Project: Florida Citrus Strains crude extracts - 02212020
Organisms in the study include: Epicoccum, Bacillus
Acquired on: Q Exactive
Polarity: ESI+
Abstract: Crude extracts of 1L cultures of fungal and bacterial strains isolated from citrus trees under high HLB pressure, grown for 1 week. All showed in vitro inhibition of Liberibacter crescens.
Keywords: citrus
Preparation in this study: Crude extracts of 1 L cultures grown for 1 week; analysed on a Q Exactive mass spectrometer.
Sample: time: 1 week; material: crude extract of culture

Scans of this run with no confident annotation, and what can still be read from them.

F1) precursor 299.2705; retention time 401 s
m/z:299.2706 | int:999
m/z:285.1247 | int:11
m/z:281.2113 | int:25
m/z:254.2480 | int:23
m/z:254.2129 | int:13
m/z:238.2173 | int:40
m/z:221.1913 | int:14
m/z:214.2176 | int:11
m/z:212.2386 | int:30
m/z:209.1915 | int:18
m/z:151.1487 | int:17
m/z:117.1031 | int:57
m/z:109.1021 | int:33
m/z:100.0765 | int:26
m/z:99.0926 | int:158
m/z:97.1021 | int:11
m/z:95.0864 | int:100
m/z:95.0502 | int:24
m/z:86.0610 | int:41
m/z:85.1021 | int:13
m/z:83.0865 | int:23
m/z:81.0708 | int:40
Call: Ion formula probably C17H35N2O2+. Estimated probability 0.67.
Structure candidates for C17H34N2O2 [M+H]+, most likely first: N-(5-amino-5-oxopentyl)dodecanamide, CCCCCCCCCCCC(=O)NCCCCC(N)=O (0.20) | N-[(2S)-1-amino-3-methyl-1-oxobutan-2-yl]dodecanamide, CCCCCCCCCCCC(=O)NC(C(N)=O)C(C)C (0.04) | other (0.76)
Annotated peaks: 299.2706 = precursor | 254.2129 = C15H28NO2+ (C2H7N lost) | 238.2173 = C15H28NO+ (C2H7NO lost) | 221.1913 = C15H25O+ (C2H10N2O lost) | 214.2176 = C13H28NO+ (C4H7NO lost) | 212.2386 = C14H30N+ (C3H5NO2 lost) | 209.1915 = C14H25O+ (C3H10N2O lost) | 151.1487 = C11H19+ (C6H16N2O2 lost) | 117.1031 = C5H13N2O+ (C12H22O lost) | 109.1021 = C8H13+ (C9H22N2O2 lost) | 100.0765 = C5H10NO+ (C12H25NO lost) | 99.0926 = C5H11N2+ | 97.1021 = C7H13+ | 95.0864 = C7H11+ | 95.0502 = C6H7O+ | 86.0610 = C4H8NO+ | 85.1021 = C6H13+ | 83.0865 = C6H11+ | 81.0708 = C6H9+

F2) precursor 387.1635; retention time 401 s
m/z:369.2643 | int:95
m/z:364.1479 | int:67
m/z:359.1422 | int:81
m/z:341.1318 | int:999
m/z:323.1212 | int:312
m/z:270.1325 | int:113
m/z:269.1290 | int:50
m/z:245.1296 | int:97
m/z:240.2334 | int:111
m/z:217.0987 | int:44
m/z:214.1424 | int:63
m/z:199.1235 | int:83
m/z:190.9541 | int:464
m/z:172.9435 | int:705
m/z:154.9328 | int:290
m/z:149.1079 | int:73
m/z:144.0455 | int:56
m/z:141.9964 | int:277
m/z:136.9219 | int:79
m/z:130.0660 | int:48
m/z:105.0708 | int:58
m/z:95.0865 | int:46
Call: Fragments with one fitting formula: 149.1079 C9H13N2+, 105.0708 C8H9+. No formula scored well. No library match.

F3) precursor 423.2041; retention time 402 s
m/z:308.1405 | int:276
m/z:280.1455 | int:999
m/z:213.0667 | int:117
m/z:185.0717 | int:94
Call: [M+H]+ of C23H26N4O4; a weak lead is CC(C)CC(NC(=O)c1cc2c(cn1)[nH]c1ccccc12)C(=O)N1CCCC1C(=O)O or something close to it. Likely class: Carboxylic acids and derivatives. Estimated probability 0.64.
Structure candidates for C23H26N4O4 [M+H]+, most likely first: CC(C)CC(NC(=O)c1cc2c(cn1)[nH]c1ccccc12)C(=O)N1CCCC1C(=O)O (0.64) | CCC(C)C(NC(=O)c1cc2c(cn1)[nH]c1ccccc12)C(=O)N1CCCC1C(=O)O (0.06) | other (0.30)
Annotated peaks: 308.1405 = C18H18N3O2+ (C5H9NO2 lost) | 280.1455 = C17H18N3O+ (C6H9NO3 lost) | 213.0667 = C12H9N2O2+ | 185.0717 = C11H9N2O+

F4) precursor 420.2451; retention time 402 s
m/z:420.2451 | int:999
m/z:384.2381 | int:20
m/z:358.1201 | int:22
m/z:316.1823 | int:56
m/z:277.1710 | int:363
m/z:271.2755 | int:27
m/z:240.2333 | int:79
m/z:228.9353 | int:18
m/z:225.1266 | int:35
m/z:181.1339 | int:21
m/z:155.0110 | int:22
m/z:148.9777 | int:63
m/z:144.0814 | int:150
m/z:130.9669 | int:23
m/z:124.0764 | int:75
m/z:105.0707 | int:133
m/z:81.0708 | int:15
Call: Ion formula probably C29H30N3+. Estimated probability 0.58.
Annotated peaks: 420.2451 = precursor | 316.1823 = C21H22N3+ (C8H8 lost) | 277.1710 = C19H21N2+ (C10H9N lost) | 144.0814 = C10H10N+ | 105.0707 = C8H9+ | 81.0708 = C6H9+

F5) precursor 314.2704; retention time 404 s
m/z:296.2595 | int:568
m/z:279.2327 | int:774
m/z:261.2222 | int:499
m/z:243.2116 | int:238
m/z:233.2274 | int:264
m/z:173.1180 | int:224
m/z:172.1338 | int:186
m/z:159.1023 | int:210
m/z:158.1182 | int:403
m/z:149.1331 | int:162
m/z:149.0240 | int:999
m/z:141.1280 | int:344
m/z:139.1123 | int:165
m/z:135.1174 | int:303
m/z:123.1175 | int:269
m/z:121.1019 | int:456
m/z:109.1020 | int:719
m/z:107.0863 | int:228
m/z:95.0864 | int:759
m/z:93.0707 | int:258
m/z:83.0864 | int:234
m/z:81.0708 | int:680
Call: Composition C18H36NO3+; not identified further. Estimated probability 1.00.
Annotated peaks: 296.2595 = C18H34NO2+ (H2O lost) | 279.2327 = C18H31O2+ (H2O + NH3 lost) | 261.2222 = C18H29O+ (2 H2O + NH3 lost) | 243.2116 = C18H27+ (H9NO3 lost) | 233.2274 = C17H29+ (CH7NO3 lost) | 173.1180 = C9H17O3+ (C9H19N lost) | 172.1338 = C9H18NO2+ (C9H18O lost) | 159.1023 = C8H15O3+ (C10H21N lost) | 158.1182 = C8H16NO2+ (C10H20O lost) | 149.1331 = C11H17+ (C7H19NO3 lost) | 141.1280 = C9H17O+ (C9H19NO2 lost) | 139.1123 = C9H15O+ (C9H21NO2 lost) | 135.1174 = C10H15+ (C8H21NO3 lost) | 123.1175 = C9H15+ (C9H21NO3 lost) | 121.1019 = C9H13+ (C9H23NO3 lost) | 109.1020 = C8H13+ | 107.0863 = C8H11+ | 95.0864 = C7H11+ | 93.0707 = C7H9+ | 83.0864 = C6H11+ | 81.0708 = C6H9+

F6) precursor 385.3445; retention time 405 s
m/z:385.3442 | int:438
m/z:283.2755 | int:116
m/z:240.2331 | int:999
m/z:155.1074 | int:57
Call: Ion formula probably C22H45N2O3+. Estimated probability 0.86.
Annotated peaks: 385.3442 = precursor | 283.2755 = C17H35N2O+ (C5H10O2 lost) | 240.2331 = C15H30NO+ (C7H15NO2 lost) | 155.1074 = C9H15O2+

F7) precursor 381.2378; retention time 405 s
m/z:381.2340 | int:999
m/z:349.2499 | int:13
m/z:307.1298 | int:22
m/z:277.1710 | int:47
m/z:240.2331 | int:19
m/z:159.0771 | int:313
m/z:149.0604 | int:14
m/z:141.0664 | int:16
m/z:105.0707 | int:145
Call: Fragments with one fitting formula: 159.0771 C6H11N2O3+, 141.0664 C6H9N2O2+, 105.0707 C8H9+. Tentative formulas, best first: C19H30N6NaO+ (68% of fragment height). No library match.

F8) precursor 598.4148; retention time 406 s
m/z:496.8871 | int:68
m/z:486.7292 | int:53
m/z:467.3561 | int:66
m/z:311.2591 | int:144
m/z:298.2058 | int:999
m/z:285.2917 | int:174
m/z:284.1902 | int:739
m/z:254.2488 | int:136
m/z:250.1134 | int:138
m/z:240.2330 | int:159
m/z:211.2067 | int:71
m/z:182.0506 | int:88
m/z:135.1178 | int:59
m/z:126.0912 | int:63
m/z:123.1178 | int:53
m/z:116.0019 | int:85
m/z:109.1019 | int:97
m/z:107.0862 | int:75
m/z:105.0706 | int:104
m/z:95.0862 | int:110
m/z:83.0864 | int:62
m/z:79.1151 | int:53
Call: Fragments with one fitting formula: 135.1178 C10H15+, 123.1178 C9H15+, 109.1019 C8H13+, 107.0862 C8H11+, 105.0706 C8H9+, 95.0862 C7H11+, 83.0864 C6H11+. No formula scored well. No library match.
